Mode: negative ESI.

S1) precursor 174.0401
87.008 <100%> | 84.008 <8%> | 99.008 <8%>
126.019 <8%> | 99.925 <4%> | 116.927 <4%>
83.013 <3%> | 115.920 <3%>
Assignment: Tentative composition C6H8NO5-. Confidence 0.67. Retention 139 s. CE 30.
Peak assignments: 126.019 C5H4NO3-; 99.008 C4H3O3-; 87.008 C3H3O3-; 84.008 C3H2NO2-

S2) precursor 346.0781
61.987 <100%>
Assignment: Ranked ion formulas (unconfirmed): C13H16NO10- (score 0.71, explains 69%). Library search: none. Retention 131 s. CE 30.

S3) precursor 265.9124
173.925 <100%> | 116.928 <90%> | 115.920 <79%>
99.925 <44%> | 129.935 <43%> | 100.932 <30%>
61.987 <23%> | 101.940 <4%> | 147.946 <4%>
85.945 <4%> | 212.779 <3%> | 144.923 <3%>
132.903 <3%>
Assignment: Reads as inorganic or metal-containing ion. Confidence 0.80. Retention 125 s. CE 30.

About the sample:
Organism: Arabidopsis thaliana
MS platform: Thermo Q Exactive HF hybrid Orbitrap
This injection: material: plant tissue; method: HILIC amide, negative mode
Study: Arabidopsis Nit1 knockout metabolomics
